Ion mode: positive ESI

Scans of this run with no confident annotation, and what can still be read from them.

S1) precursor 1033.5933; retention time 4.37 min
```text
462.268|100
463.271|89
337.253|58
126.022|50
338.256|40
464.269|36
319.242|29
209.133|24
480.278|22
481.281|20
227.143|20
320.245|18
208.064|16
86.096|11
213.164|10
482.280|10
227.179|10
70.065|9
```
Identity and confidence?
Composition C52H91N2O14S2+; not identified further. The selected precursor is its M+2 isotope peak.

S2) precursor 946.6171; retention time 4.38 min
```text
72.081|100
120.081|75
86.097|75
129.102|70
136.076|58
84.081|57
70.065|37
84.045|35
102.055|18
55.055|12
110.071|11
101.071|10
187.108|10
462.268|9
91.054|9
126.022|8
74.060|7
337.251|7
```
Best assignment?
Fragments with one fitting formula: 136.076 C8H10NO+, 129.102 C6H13N2O+, 120.081 C8H10N+, 110.071 C5H8N3+, 102.055 C4H8NO2+, 101.071 C4H9N2O+, 91.054 C7H7+, 86.097 C5H12N+, 84.081 C5H10N+, 84.045 C4H6NO+, 74.060 C3H8NO+, 72.081 C4H10N+, 70.065 C4H8N+, 55.055 C4H7+. Often a marker: 136.076 (tyrosine immonium), 120.081 (phenylalanine immonium), 86.097 (leucine or isoleucine immonium); isomers are possible.

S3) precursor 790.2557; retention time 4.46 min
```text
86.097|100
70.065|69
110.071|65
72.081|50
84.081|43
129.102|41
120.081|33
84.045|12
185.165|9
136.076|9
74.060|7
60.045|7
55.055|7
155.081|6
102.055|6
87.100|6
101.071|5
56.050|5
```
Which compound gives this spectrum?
Fragments with one fitting formula: 136.076 C8H10NO+, 129.102 C6H13N2O+, 120.081 C8H10N+, 110.071 C5H8N3+, 102.055 C4H8NO2+, 101.071 C4H9N2O+, 86.097 C5H12N+, 84.081 C5H10N+, 84.045 C4H6NO+, 74.060 C3H8NO+, 72.081 C4H10N+, 70.065 C4H8N+, 60.045 C2H6NO+, 56.050 C3H6N+, 55.055 C4H7+. Often a marker: 120.081 (phenylalanine immonium), 110.071 (histidine immonium), 86.097 (leucine or isoleucine immonium); isomers are possible.

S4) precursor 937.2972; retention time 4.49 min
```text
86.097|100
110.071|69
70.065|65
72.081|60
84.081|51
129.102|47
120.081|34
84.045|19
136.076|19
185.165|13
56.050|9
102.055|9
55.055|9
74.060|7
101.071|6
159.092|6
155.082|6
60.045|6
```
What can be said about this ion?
Fragments with one fitting formula: 159.092 C10H11N2+, 136.076 C8H10NO+, 129.102 C6H13N2O+, 120.081 C8H10N+, 110.071 C5H8N3+, 102.055 C4H8NO2+, 101.071 C4H9N2O+, 86.097 C5H12N+, 84.081 C5H10N+, 84.045 C4H6NO+, 74.060 C3H8NO+, 72.081 C4H10N+, 70.065 C4H8N+, 60.045 C2H6NO+, 56.050 C3H6N+, 55.055 C4H7+. Often a marker: 136.076 (tyrosine immonium), 120.081 (phenylalanine immonium), 110.071 (histidine immonium); isomers are possible.

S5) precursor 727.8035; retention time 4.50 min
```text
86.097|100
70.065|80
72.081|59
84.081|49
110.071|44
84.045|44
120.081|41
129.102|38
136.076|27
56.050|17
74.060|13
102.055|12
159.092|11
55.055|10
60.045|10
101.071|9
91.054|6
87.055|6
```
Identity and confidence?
Fragments with one fitting formula: 159.092 C10H11N2+, 136.076 C8H10NO+, 129.102 C6H13N2O+, 120.081 C8H10N+, 110.071 C5H8N3+, 102.055 C4H8NO2+, 101.071 C4H9N2O+, 91.054 C7H7+, 87.055 C3H7N2O+, 86.097 C5H12N+, 84.081 C5H10N+, 84.045 C4H6NO+, 74.060 C3H8NO+, 72.081 C4H10N+, 70.065 C4H8N+, 60.045 C2H6NO+, 56.050 C3H6N+, 55.055 C4H7+. Often a marker: 136.076 (tyrosine immonium), 120.081 (phenylalanine immonium), 110.071 (histidine immonium); isomers are possible.

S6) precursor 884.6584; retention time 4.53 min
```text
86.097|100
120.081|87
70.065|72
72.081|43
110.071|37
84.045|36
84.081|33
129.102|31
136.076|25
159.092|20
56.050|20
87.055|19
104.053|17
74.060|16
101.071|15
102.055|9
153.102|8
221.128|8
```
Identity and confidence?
Fragments with one fitting formula: 159.092 C10H11N2+, 153.102 C8H13N2O+, 136.076 C8H10NO+, 129.102 C6H13N2O+, 120.081 C8H10N+, 110.071 C5H8N3+, 102.055 C4H8NO2+, 101.071 C4H9N2O+, 87.055 C3H7N2O+, 86.097 C5H12N+, 84.081 C5H10N+, 84.045 C4H6NO+, 74.060 C3H8NO+, 72.081 C4H10N+, 70.065 C4H8N+, 56.050 C3H6N+. Often a marker: 159.092 (tryptophan immonium), 136.076 (tyrosine immonium), 120.081 (phenylalanine immonium); isomers are possible.

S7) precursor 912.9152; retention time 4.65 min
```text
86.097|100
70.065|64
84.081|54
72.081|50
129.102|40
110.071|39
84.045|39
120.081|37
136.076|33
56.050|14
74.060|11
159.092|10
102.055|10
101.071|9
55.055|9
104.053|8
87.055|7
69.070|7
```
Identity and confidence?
Fragments with one fitting formula: 159.092 C10H11N2+, 136.076 C8H10NO+, 129.102 C6H13N2O+, 120.081 C8H10N+, 110.071 C5H8N3+, 102.055 C4H8NO2+, 101.071 C4H9N2O+, 87.055 C3H7N2O+, 86.097 C5H12N+, 84.081 C5H10N+, 84.045 C4H6NO+, 74.060 C3H8NO+, 72.081 C4H10N+, 70.065 C4H8N+, 69.070 C5H9+, 56.050 C3H6N+, 55.055 C4H7+. Often a marker: 136.076 (tyrosine immonium), 120.081 (phenylalanine immonium), 110.071 (histidine immonium); isomers are possible.

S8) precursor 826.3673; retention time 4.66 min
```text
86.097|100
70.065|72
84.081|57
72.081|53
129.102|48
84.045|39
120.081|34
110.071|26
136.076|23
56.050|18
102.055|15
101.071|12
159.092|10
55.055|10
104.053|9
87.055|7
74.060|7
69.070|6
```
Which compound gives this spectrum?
Fragments with one fitting formula: 159.092 C10H11N2+, 136.076 C8H10NO+, 129.102 C6H13N2O+, 120.081 C8H10N+, 110.071 C5H8N3+, 102.055 C4H8NO2+, 101.071 C4H9N2O+, 87.055 C3H7N2O+, 86.097 C5H12N+, 84.081 C5H10N+, 84.045 C4H6NO+, 74.060 C3H8NO+, 72.081 C4H10N+, 70.065 C4H8N+, 69.070 C5H9+, 56.050 C3H6N+, 55.055 C4H7+. Often a marker: 136.076 (tyrosine immonium), 120.081 (phenylalanine immonium), 110.071 (histidine immonium); isomers are possible.

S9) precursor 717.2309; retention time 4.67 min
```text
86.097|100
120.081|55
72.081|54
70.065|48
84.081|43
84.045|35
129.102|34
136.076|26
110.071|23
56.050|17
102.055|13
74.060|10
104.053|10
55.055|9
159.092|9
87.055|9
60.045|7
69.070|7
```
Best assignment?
Tentative formulas, best first: C25H41N4O20+ (94% of fragment height). Top candidate: [M+H]+ of C25H40N4O20. If C25H41N4O20+: main product ions: 159.092 C10H11N2+, 136.076 C8H10NO+, 129.102 C6H13N2O+, 120.081 C8H10N+, 110.071 C5H8N3+, 102.055 C4H8NO2+, 87.055 C3H7N2O+, 86.097 C5H12N+, 84.081 C5H10N+, 84.045 C4H6NO+, 74.060 C3H8NO+, 72.081 C4H10N+, 70.065 C4H8N+, 69.070 C5H9+, 60.045 C2H6NO+, 56.050 C3H6N+, 55.055 C4H7+.

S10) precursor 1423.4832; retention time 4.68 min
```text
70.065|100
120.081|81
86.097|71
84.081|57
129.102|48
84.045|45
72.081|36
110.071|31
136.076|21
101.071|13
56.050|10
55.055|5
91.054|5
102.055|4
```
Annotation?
Fragments with one fitting formula: 136.076 C8H10NO+, 129.102 C6H13N2O+, 120.081 C8H10N+, 110.071 C5H8N3+, 101.071 C4H9N2O+, 86.097 C5H12N+, 84.081 C5H10N+, 84.045 C4H6NO+, 72.081 C4H10N+, 70.065 C4H8N+, 56.050 C3H6N+. Often a marker: 136.076 (tyrosine immonium), 120.081 (phenylalanine immonium), 110.071 (histidine immonium); isomers are possible.

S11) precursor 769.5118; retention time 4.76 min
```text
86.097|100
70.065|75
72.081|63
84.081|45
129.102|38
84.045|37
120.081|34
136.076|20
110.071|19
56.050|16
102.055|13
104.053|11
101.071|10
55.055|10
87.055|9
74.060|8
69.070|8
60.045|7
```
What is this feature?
Fragments with one fitting formula: 136.076 C8H10NO+, 129.102 C6H13N2O+, 120.081 C8H10N+, 110.071 C5H8N3+, 102.055 C4H8NO2+, 101.071 C4H9N2O+, 87.055 C3H7N2O+, 86.097 C5H12N+, 84.081 C5H10N+, 84.045 C4H6NO+, 74.060 C3H8NO+, 72.081 C4H10N+, 70.065 C4H8N+, 69.070 C5H9+, 60.045 C2H6NO+, 56.050 C3H6N+, 55.055 C4H7+. Often a marker: 136.076 (tyrosine immonium), 120.081 (phenylalanine immonium), 110.071 (histidine immonium); isomers are possible.

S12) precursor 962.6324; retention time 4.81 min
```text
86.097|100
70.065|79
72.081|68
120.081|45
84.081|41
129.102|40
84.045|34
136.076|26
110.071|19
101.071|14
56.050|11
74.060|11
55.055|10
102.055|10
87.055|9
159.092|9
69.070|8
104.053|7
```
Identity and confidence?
Fragments with one fitting formula: 159.092 C10H11N2+, 136.076 C8H10NO+, 129.102 C6H13N2O+, 120.081 C8H10N+, 110.071 C5H8N3+, 102.055 C4H8NO2+, 101.071 C4H9N2O+, 87.055 C3H7N2O+, 86.097 C5H12N+, 84.081 C5H10N+, 84.045 C4H6NO+, 74.060 C3H8NO+, 72.081 C4H10N+, 70.065 C4H8N+, 69.070 C5H9+, 56.050 C3H6N+, 55.055 C4H7+. Often a marker: 136.076 (tyrosine immonium), 120.081 (phenylalanine immonium), 110.071 (histidine immonium); isomers are possible.

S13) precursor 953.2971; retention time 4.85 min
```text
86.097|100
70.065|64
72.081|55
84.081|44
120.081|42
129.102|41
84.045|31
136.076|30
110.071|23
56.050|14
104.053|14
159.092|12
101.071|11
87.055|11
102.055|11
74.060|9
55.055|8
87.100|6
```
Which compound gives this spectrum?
Fragments with one fitting formula: 159.092 C10H11N2+, 136.076 C8H10NO+, 129.102 C6H13N2O+, 120.081 C8H10N+, 110.071 C5H8N3+, 102.055 C4H8NO2+, 101.071 C4H9N2O+, 87.055 C3H7N2O+, 86.097 C5H12N+, 84.081 C5H10N+, 84.045 C4H6NO+, 74.060 C3H8NO+, 72.081 C4H10N+, 70.065 C4H8N+, 56.050 C3H6N+, 55.055 C4H7+. Often a marker: 136.076 (tyrosine immonium), 120.081 (phenylalanine immonium), 110.071 (histidine immonium); isomers are possible.

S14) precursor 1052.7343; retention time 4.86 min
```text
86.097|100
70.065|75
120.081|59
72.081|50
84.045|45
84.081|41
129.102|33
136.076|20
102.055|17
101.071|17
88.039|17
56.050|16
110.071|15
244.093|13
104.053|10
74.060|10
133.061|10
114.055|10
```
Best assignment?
Ion formula probably C53H98N9O12+.
Fragment ions: 56.050 = C3H6N+; 70.065 = C4H8N+; 72.081 = C4H10N+; 74.060 = C3H8NO+; 84.045 = C4H6NO+; 84.081 = C5H10N+; 86.097 = C5H12N+; 88.039 = C3H6NO2+; 101.071 = C4H9N2O+; 102.055 = C4H8NO2+; 110.071 = C5H8N3+; 114.055 = C5H8NO2+; 120.081 = C8H10N+; 129.102 = C6H13N2O+; 133.061 = C4H9N2O3+; 136.076 = C8H10NO+; 244.093 = C9H14N3O5+

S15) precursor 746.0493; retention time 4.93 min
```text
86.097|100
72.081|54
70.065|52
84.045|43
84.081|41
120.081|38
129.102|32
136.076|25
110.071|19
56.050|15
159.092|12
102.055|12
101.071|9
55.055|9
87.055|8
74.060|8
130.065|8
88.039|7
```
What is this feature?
Fragments with one fitting formula: 159.092 C10H11N2+, 136.076 C8H10NO+, 130.065 C9H8N+, 129.102 C6H13N2O+, 120.081 C8H10N+, 110.071 C5H8N3+, 102.055 C4H8NO2+, 101.071 C4H9N2O+, 88.039 C3H6NO2+, 87.055 C3H7N2O+, 86.097 C5H12N+, 84.081 C5H10N+, 84.045 C4H6NO+, 74.060 C3H8NO+, 72.081 C4H10N+, 70.065 C4H8N+, 56.050 C3H6N+, 55.055 C4H7+. Often a marker: 136.076 (tyrosine immonium), 120.081 (phenylalanine immonium), 110.071 (histidine immonium); isomers are possible.

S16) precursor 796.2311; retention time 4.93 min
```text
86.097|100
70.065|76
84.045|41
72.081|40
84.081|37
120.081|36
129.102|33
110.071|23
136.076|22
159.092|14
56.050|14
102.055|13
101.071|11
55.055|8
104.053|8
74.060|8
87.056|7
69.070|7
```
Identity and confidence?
Fragments with one fitting formula: 159.092 C10H11N2+, 136.076 C8H10NO+, 129.102 C6H13N2O+, 120.081 C8H10N+, 110.071 C5H8N3+, 102.055 C4H8NO2+, 101.071 C4H9N2O+, 87.056 C3H7N2O+, 86.097 C5H12N+, 84.081 C5H10N+, 84.045 C4H6NO+, 74.060 C3H8NO+, 72.081 C4H10N+, 70.065 C4H8N+, 69.070 C5H9+, 56.050 C3H6N+, 55.055 C4H7+. Often a marker: 136.076 (tyrosine immonium), 120.081 (phenylalanine immonium), 110.071 (histidine immonium); isomers are possible.

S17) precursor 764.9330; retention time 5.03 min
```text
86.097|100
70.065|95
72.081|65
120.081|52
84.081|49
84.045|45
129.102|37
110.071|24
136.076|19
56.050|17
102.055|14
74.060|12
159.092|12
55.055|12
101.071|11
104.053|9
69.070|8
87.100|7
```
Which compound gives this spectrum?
Fragments with one fitting formula: 159.092 C10H11N2+, 136.076 C8H10NO+, 129.102 C6H13N2O+, 120.081 C8H10N+, 110.071 C5H8N3+, 102.055 C4H8NO2+, 101.071 C4H9N2O+, 86.097 C5H12N+, 84.081 C5H10N+, 84.045 C4H6NO+, 74.060 C3H8NO+, 72.081 C4H10N+, 70.065 C4H8N+, 69.070 C5H9+, 56.050 C3H6N+, 55.055 C4H7+. Often a marker: 136.076 (tyrosine immonium), 120.081 (phenylalanine immonium), 110.071 (histidine immonium); isomers are possible.

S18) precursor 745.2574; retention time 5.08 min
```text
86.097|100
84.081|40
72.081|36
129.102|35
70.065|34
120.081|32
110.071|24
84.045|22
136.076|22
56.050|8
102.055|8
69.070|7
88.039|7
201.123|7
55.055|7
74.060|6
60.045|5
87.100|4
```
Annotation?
Fragments with one fitting formula: 136.076 C8H10NO+, 129.102 C6H13N2O+, 120.081 C8H10N+, 110.071 C5H8N3+, 102.055 C4H8NO2+, 88.039 C3H6NO2+, 86.097 C5H12N+, 84.081 C5H10N+, 84.045 C4H6NO+, 74.060 C3H8NO+, 72.081 C4H10N+, 70.065 C4H8N+, 69.070 C5H9+, 60.045 C2H6NO+, 56.050 C3H6N+, 55.055 C4H7+. Often a marker: 136.076 (tyrosine immonium), 120.081 (phenylalanine immonium), 110.071 (histidine immonium); isomers are possible.

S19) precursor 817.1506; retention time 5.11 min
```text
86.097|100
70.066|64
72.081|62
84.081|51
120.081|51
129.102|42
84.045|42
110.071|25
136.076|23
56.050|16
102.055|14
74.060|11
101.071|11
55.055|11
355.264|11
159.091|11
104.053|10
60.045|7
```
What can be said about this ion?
Fragments with one fitting formula: 159.091 C10H11N2+, 136.076 C8H10NO+, 129.102 C6H13N2O+, 120.081 C8H10N+, 110.071 C5H8N3+, 102.055 C4H8NO2+, 101.071 C4H9N2O+, 86.097 C5H12N+, 84.081 C5H10N+, 84.045 C4H6NO+, 74.060 C3H8NO+, 72.081 C4H10N+, 70.066 C4H8N+, 60.045 C2H6NO+, 56.050 C3H6N+, 55.055 C4H7+. Often a marker: 136.076 (tyrosine immonium), 120.081 (phenylalanine immonium), 110.071 (histidine immonium); isomers are possible.

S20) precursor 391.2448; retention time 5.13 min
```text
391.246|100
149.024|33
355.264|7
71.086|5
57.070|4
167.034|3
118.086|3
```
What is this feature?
Ion formula probably C21H36NaO5+. Another ion of the same compound would help confirm this.
Fragment ions: 57.070 = C4H9+; 71.086 = C5H11+; 149.024 = C8H5O3+; 167.034 = C8H7O4+; 391.246 = C21H36NaO5+ (precursor)

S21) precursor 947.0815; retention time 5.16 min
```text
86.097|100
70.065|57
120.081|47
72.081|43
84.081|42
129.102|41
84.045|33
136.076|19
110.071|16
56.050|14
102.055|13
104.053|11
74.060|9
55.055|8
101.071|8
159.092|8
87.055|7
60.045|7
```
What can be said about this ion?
Fragments with one fitting formula: 159.092 C10H11N2+, 136.076 C8H10NO+, 129.102 C6H13N2O+, 120.081 C8H10N+, 110.071 C5H8N3+, 102.055 C4H8NO2+, 101.071 C4H9N2O+, 87.055 C3H7N2O+, 86.097 C5H12N+, 84.081 C5H10N+, 84.045 C4H6NO+, 74.060 C3H8NO+, 72.081 C4H10N+, 70.065 C4H8N+, 60.045 C2H6NO+, 56.050 C3H6N+, 55.055 C4H7+. Often a marker: 136.076 (tyrosine immonium), 120.081 (phenylalanine immonium), 110.071 (histidine immonium); isomers are possible.

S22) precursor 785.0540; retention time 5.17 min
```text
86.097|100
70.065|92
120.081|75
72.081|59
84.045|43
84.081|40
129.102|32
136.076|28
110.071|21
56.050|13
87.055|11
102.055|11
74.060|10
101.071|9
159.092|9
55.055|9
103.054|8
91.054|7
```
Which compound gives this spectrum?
Fragments with one fitting formula: 159.092 C10H11N2+, 136.076 C8H10NO+, 129.102 C6H13N2O+, 120.081 C8H10N+, 110.071 C5H8N3+, 103.054 C8H7+, 102.055 C4H8NO2+, 101.071 C4H9N2O+, 91.054 C7H7+, 87.055 C3H7N2O+, 86.097 C5H12N+, 84.081 C5H10N+, 84.045 C4H6NO+, 74.060 C3H8NO+, 72.081 C4H10N+, 70.065 C4H8N+, 56.050 C3H6N+, 55.055 C4H7+. Often a marker: 136.076 (tyrosine immonium), 120.081 (phenylalanine immonium), 110.071 (histidine immonium); isomers are possible.

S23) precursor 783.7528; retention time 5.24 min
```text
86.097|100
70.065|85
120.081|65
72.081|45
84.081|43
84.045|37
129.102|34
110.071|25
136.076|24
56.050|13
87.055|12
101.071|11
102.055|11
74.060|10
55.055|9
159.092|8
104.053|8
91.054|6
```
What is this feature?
Fragments with one fitting formula: 159.092 C10H11N2+, 136.076 C8H10NO+, 129.102 C6H13N2O+, 120.081 C8H10N+, 110.071 C5H8N3+, 102.055 C4H8NO2+, 101.071 C4H9N2O+, 91.054 C7H7+, 87.055 C3H7N2O+, 86.097 C5H12N+, 84.081 C5H10N+, 84.045 C4H6NO+, 74.060 C3H8NO+, 72.081 C4H10N+, 70.065 C4H8N+, 56.050 C3H6N+, 55.055 C4H7+. Often a marker: 136.076 (tyrosine immonium), 120.081 (phenylalanine immonium), 110.071 (histidine immonium); isomers are possible.

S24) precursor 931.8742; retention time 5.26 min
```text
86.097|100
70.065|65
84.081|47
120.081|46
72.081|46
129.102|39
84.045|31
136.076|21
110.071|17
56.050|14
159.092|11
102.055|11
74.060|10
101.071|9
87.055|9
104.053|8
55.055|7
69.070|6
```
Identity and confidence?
Fragments with one fitting formula: 159.092 C10H11N2+, 136.076 C8H10NO+, 129.102 C6H13N2O+, 120.081 C8H10N+, 110.071 C5H8N3+, 102.055 C4H8NO2+, 101.071 C4H9N2O+, 87.055 C3H7N2O+, 86.097 C5H12N+, 84.081 C5H10N+, 84.045 C4H6NO+, 74.060 C3H8NO+, 72.081 C4H10N+, 70.065 C4H8N+, 69.070 C5H9+, 56.050 C3H6N+, 55.055 C4H7+. Often a marker: 136.076 (tyrosine immonium), 120.081 (phenylalanine immonium), 110.071 (histidine immonium); isomers are possible.

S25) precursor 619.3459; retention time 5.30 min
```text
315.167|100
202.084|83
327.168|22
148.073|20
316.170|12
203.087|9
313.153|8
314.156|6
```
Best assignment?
Likely Stercobilinogen, CCC1C(=O)NC(Cc2[nH]c(Cc3[nH]c(CC4NC(=O)C(C)C4CC)c(C)c3CCC(=O)O)c(CCC(=O)O)c2C)C1C (C33H48N4O6, [M+Na]+).
Fragment ions: 148.073 = C7H11NNaO+; 202.084 = C10H13NNaO2+; 313.153 = C16H22N2NaO3+
Structure candidates for C33H48N4O6 [M+Na]+, most likely first: Stercobilinogen, CCC1C(=O)NC(Cc2[nH]c(Cc3[nH]c(CC4NC(=O)C(C)C4CC)c(C)c3CCC(=O)O)c(CCC(=O)O)c2C)C1C 0.77; not listed 0.23
